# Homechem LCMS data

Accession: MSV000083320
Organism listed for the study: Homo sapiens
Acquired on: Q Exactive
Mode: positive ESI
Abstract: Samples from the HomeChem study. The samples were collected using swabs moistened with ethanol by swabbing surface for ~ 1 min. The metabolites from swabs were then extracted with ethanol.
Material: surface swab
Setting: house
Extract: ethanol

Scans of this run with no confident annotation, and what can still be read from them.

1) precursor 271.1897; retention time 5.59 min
(79.0544 2.0) (81.0700 37.1)(C6H9+ (loss of C9H18O4)) (83.0492 3.6) (95.0495 2.0) (95.0855 52.8)(C7H11+ (loss of C8H16O4)) (99.0805 1.6) (101.0596 8.2)(C5H9O2+ (loss of C10H18O2)) (105.0698 5.4)(C8H9+ (loss of C7H18O4)) (107.0853 3.9) (109.0643 1.9) (111.0438 13.9)(C6H7O2+ (loss of C9H20O2)) (119.0852 2.1) (123.0803 100.0)(C8H11O+ (loss of C7H16O3)) (129.0545 12.2)(C6H9O3+ (loss of C9H18O)) (141.0904 1.8) (147.0652 1.9) (151.0753 44.8) (157.1016 2.5) (169.0858 5.1)(C9H13O3+ (loss of C6H14O)) (169.1222 52.5)(C10H17O2+ (loss of C5H10O2)) (185.1175 4.1)(C10H17O3+ (loss of C5H10O)) (197.1169 18.4)(C11H17O3+ (loss of C4H10O)) (213.1641 2.6) (225.0734 2.2) (254.1118 12.8) (271.1900 12.0)(C15H27O4+ precursor)
Result: Best ion formula, uncertain: C15H27O4+. (p = 0.81)

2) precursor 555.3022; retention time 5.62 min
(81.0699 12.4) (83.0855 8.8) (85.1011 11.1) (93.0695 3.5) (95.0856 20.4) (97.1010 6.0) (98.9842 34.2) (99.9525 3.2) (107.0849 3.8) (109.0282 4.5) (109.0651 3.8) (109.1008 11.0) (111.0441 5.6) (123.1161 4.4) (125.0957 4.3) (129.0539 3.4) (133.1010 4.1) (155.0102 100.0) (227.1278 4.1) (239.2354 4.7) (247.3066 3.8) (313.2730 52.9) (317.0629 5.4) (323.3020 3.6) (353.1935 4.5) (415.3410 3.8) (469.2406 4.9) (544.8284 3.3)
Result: Low-mass fragments fit 111.0441 C6H7O2+, 109.1008 C8H13+, 97.1010 C7H13+, 95.0856 C7H11+, 85.1011 C6H13+, 83.0855 C6H11+, 81.0699 C6H9+.

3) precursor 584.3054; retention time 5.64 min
(83.0493 3.8) (101.0597 13.5)(C5H9O2+) (111.0440 21.8)(C6H7O2+) (129.0545 19.9)(C6H9O3+) (147.0651 11.0)(C6H11O4+) (149.0233 42.7)(C8H5O3+) (151.1117 2.0) (167.0337 11.4)(C8H7O4+) (179.1070 4.3)(C11H15O2+) (197.1160 2.7) (215.1276 8.4)(C11H19O4+) (217.0861 12.2)(C13H13O3+) (221.0808 1.9) (229.1077 1.9) (235.0964 100.0)(C13H15O4+) (249.0756 13.3)(C13H13O5+) (253.1070 14.4)(C13H17O5+) (267.0855 2.5) (289.1429 2.9) (301.1992 3.3) (303.1587 4.4)(C18H23O4+) (315.1797 4.1)(C16H27O6+) (321.1693 24.2)(C18H25O5+) (335.1488 29.7)(C18H23O6+) (381.1540 4.4)(C19H25O8+) (449.2168 42.0)(C24H33O8+ (loss of C5H13NO3)) (463.1961 4.2) (549.2689 37.0)(C29H41O10+ (loss of H2O + NH3))
Result: Ion C29H46NO11+, likely [M+NH4]+ of C29H42O11; structure open. (p = 0.78)

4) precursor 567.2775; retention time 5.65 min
(79.8982 2.5) (83.0492 8.2)(C5H7O+) (93.0696 2.8) (95.0852 3.7) (101.0596 20.0)(C5H9O2+) (109.0644 3.9) (111.0440 25.5)(C6H7O2+) (125.0961 2.8) (129.0544 28.9)(C6H9O3+) (147.0653 12.9)(C6H11O4+) (149.0233 67.1)(C8H5O3+) (167.0341 8.5)(C8H7O4+) (201.9975 2.3) (214.1030 2.7) (215.1280 9.6)(C11H19O4+) (217.0859 12.6)(C13H13O3+) (235.0965 100.0)(C13H15O4+) (249.0757 30.7)(C13H13O5+) (253.1075 10.6)(C13H17O5+) (267.0857 5.4)(C13H15O6+) (303.1603 3.1) (315.1796 3.6) (321.1700 19.2)(C18H25O5+) (335.1483 29.5)(C18H23O6+) (449.2161 21.4)(C24H33O8+ (loss of C5H10O3)) (549.2690 19.3)(C29H41O10+ (loss of H2O))
Result: Best ion formula, uncertain: C29H43O11+. (p = 0.78)

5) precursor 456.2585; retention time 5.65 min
(81.0700 4.1)(C6H9+) (93.0699 4.7)(C7H9+) (99.0436 2.5) (107.0853 3.6) (111.0800 4.5)(C7H11O+) (149.0232 16.1)(C8H5O3+) (165.9441 2.5) (167.0339 10.3)(C8H7O4+) (187.1316 3.7) (217.0856 16.5)(C13H13O3+) (235.0965 6.1)(C13H15O4+) (246.1461 2.4) (251.0947 2.8) (253.1072 25.0)(C13H17O5+) (321.1696 100.0)(C18H25O5+ (loss of C5H13NO3)) (421.2210 2.8)
Result: Ion C23H38NO8+, likely [M+NH4]+ of C23H34O8; structure open. (p = 0.78)

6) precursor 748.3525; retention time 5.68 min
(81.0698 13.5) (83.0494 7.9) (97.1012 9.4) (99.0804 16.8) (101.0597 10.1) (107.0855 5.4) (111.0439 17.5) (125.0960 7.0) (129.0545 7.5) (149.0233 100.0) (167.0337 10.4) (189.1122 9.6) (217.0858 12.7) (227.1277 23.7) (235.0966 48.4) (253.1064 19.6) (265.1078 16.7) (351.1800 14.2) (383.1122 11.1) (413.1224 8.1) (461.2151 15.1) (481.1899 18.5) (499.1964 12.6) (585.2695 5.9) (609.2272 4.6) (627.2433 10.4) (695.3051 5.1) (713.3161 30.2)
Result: Neutral losses: H2O + NH3 to 713.3161. Low-mass fragments fit 129.0545 C6H9O3+, 125.0960 C8H13O+, 111.0439 C6H7O2+, 107.0855 C8H11+, 101.0597 C5H9O2+, 99.0804 C6H11O+, 97.1012 C7H13+, 83.0494 C5H7O+, 81.0698 C6H9+. Candidate ion formulas, none certain: C38H54NO14+, score 0.13.

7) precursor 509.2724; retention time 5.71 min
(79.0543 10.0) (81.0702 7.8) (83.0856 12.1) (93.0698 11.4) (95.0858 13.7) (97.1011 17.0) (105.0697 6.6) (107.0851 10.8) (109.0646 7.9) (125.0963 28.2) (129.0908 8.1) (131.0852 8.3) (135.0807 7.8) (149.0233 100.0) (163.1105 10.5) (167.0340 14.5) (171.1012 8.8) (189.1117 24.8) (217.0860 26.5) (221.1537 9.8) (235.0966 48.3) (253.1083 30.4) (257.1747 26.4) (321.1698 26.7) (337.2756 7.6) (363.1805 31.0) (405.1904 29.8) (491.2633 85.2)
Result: Low-mass fragments fit 171.1012 C9H15O3+, 135.0807 C9H11O+, 131.0852 C10H11+, 129.0908 C7H13O2+, 125.0963 C8H13O+, 109.0646 C7H9O+, 107.0851 C8H11+, 105.0697 C8H9+, 97.1011 C7H13+, 95.0858 C7H11+, 93.0698 C7H9+, 83.0856 C6H11+, 81.0702 C6H9+, 79.0543 C6H7+.

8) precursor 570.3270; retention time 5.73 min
(79.0542 2.2) (83.0492 9.7)(C5H7O+) (87.0805 1.3) (101.0597 34.1)(C5H9O2+) (111.0440 60.7)(C6H7O2+) (129.0545 32.0)(C6H9O3+) (133.1010 3.1) (135.0800 1.8) (147.0652 7.1)(C6H11O4+) (149.0233 94.4)(C8H5O3+) (151.1117 3.8) (161.0962 1.4) (167.0338 44.2)(C8H7O4+) (169.1216 1.4) (179.1067 8.7)(C11H15O2+) (197.1176 4.7)(C11H17O3+) (199.0744 2.2) (215.1279 19.1)(C11H19O4+) (217.0858 35.3)(C13H13O3+) (235.0964 100.0)(C13H15O4+) (253.1069 40.1)(C13H17O5+) (283.0938 1.1) (301.2006 6.9)(C16H29O5+) (303.1582 7.2)(C18H23O4+) (321.1694 51.2)(C18H25O5+) (381.1546 1.4) (449.2167 38.2) (535.2895 24.9)(C29H43O9+ (loss of H2O + NH3))
Result: Best ion formula, uncertain: C29H48NO10+. This ion alone may not settle the call. (p = 0.90)

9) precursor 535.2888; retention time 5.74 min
(79.0543 2.4) (81.0700 1.2) (83.0492 11.6)(C5H7O+) (95.0492 1.6) (101.0596 21.4)(C5H9O2+) (111.0440 42.0)(C6H7O2+) (129.0545 23.0)(C6H9O3+) (133.1009 3.0) (135.0804 2.5) (147.0650 8.6)(C6H11O4+) (149.0233 100.0)(C8H5O3+) (151.1117 3.4) (161.0226 1.5) (161.0960 1.3) (167.0338 30.7)(C8H7O4+) (179.1065 7.7)(C11H15O2+) (197.1166 3.9) (199.0751 2.6) (215.1279 7.3)(C11H19O4+) (217.0858 40.3)(C13H13O3+) (235.0964 91.8)(C13H15O4+) (253.1069 39.0)(C13H17O5+) (283.1906 1.2) (303.1587 12.2)(C18H23O4+) (321.1694 10.4)(C18H25O5+) (381.1537 1.6) (449.2166 31.5)(C24H33O8+ (loss of C5H10O)) (535.2890 51.0)(C29H43O9+ precursor)
Result: Best ion formula, uncertain: C29H43O9+. This ion alone may not settle the call. (p = 0.77)

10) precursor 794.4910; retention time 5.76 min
(81.0701 7.7)(C6H9+) (83.0494 18.5)(C5H7O+) (97.0649 3.4) (99.0805 13.2)(C6H11O+) (101.0596 47.3)(C5H9O2+) (111.0440 81.8)(C6H7O2+) (129.0545 85.0)(C6H9O3+) (147.0651 32.7)(C6H11O4+) (151.1117 3.8) (179.1062 10.0)(C11H15O2+) (197.1174 15.2)(C11H17O3+) (215.1277 100.0)(C11H19O4+) (227.1279 66.4)(C12H19O4+) (245.1377 10.1)(C12H21O5+) (283.1918 7.0) (296.1408 4.2) (301.2010 18.0)(C16H29O5+) (331.2132 22.3)(C20H29NO3+•) (429.2489 31.8)(C22H37O8+) (441.2478 28.5)(C23H37O8+) (459.2585 17.8)(C23H39O9+) (545.3282 13.5) (608.1033 3.9) (628.4790 4.5)(C35H66NO8+ (loss of C4H6O7)) (655.3690 6.3) (673.3795 12.8) (741.4606 4.8)(C36H69O15+ (loss of C3H3N)) (759.4548 43.9)
Result: Best ion formula, uncertain: C39H72NO15+. (p = 0.88)

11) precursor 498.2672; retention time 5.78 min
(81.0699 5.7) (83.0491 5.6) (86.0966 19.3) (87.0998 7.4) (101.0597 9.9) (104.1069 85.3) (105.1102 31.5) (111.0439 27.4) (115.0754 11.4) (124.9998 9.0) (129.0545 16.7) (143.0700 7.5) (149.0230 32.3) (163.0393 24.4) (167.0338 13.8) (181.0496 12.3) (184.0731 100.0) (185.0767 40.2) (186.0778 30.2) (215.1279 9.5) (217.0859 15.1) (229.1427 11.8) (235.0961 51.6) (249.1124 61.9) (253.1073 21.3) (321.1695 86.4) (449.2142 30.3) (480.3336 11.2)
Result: Low-mass fragments fit 143.0700 C7H11O3+, 129.0545 C6H9O3+, 115.0754 C6H11O2+, 111.0439 C6H7O2+, 104.1069 C5H14NO+, 101.0597 C5H9O2+, 86.0966 C5H12N+, 83.0491 C5H7O+, 81.0699 C6H9+. Possible markers: 104.1069 (choline).

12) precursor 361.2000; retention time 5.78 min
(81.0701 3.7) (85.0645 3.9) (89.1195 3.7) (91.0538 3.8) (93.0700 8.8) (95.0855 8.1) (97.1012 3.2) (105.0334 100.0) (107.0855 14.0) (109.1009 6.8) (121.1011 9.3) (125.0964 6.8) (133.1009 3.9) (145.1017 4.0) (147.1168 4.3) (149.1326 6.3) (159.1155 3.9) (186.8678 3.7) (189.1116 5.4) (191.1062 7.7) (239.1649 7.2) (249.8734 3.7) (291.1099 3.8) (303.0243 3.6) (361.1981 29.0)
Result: Low-mass fragments fit 149.1326 C11H17+, 125.0964 C8H13O+, 121.1011 C9H13+, 109.1009 C8H13+, 107.0855 C8H11+, 95.0855 C7H11+, 93.0700 C7H9+. Candidate ion formulas, none certain: C21H29O5+, score 0.35.

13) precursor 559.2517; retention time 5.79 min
(95.0489 5.0)(C6H7O+) (107.0853 5.3)(C8H11+) (123.0809 5.7)(C8H11O+) (125.0956 7.1)(C8H13O+) (149.0232 100.0)(C8H5O3+) (167.0337 8.8)(C8H7O4+) (185.0598 17.1)(C12H9O2+) (203.0702 34.1)(C12H11O3+) (217.0859 24.3)(C13H13O3+) (235.0967 21.3)(C13H15O4+) (253.1069 21.1)(C13H17O5+) (289.1420 10.6) (321.1703 18.9)(C18H25O5+) (383.1113 12.4) (401.1230 28.1) (469.1855 31.9) (523.2264 5.4) (559.2505 96.4)(C28H40NaO10+ precursor)
Result: Best ion formula, uncertain: C28H40NaO10+. This ion alone may not settle the call. (p = 0.69)

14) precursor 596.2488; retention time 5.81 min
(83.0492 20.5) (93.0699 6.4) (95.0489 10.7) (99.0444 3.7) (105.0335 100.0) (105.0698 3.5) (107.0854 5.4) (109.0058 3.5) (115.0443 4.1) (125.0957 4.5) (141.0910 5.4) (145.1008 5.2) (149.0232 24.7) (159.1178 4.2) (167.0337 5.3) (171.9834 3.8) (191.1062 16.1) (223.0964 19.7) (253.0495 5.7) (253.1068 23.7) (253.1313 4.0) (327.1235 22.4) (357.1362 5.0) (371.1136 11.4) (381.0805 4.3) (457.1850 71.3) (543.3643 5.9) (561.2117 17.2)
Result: Neutral losses: H2O + NH3 to 561.2117. Candidate ion formulas, none certain: C32H38NO10+, score 0.66. Assuming C32H38NO10+: assigned ions: 561.2117 C32H33O9+, 457.1850 C25H29O8+, 381.0805 C17H17O10+, 371.1136 C20H19O7+, 327.1235 C19H19O5+, 253.1068 C13H17O5+, 253.0495 C15H9O4+, 223.0964 C12H15O4+, 191.1062 C12H15O2+, 167.0337 C8H7O4+, 149.0232 C8H5O3+, 145.1008 C11H13+, 141.0910 C8H13O2+, 125.0957 C8H13O+, 107.0854 C8H11+, 105.0335 C7H5O+, 95.0489 C6H7O+, 93.0699 C7H9+, 83.0492 C5H7O+.

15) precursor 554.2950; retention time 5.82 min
(83.0492 8.3)(C5H7O+) (93.0699 4.5)(C7H9+) (95.0857 3.5) (101.0597 18.8)(C5H9O2+) (111.0439 33.3)(C6H7O2+) (129.0546 22.7)(C6H9O3+) (133.1015 3.6) (135.0794 3.8) (147.0650 7.1)(C6H11O4+) (149.0233 97.6)(C8H5O3+) (153.0912 8.7)(C9H13O2+) (167.0334 20.9)(C8H7O4+) (179.1063 5.1)(C11H15O2+) (181.0858 8.9)(C10H13O3+) (203.0710 4.1)(C12H11O3+) (215.1276 12.9)(C11H19O4+) (217.0863 22.7)(C13H13O3+) (219.0649 58.6)(C12H11O4+) (235.0964 100.0)(C13H15O4+) (237.0753 5.2)(C12H13O5+) (253.1072 28.7)(C13H17O5+) (303.1593 4.6)(C18H23O4+) (305.1381 70.7)(C17H21O5+) (321.1690 43.3)(C18H25O5+) (381.1557 3.5) (433.1873 5.1) (449.2166 86.7)(C24H33O8+ (loss of C4H11NO2)) (519.2617 16.9)
Result: Ion C28H44NO10+, likely [M+NH4]+ of C28H40O10; structure open. (p = 0.71)
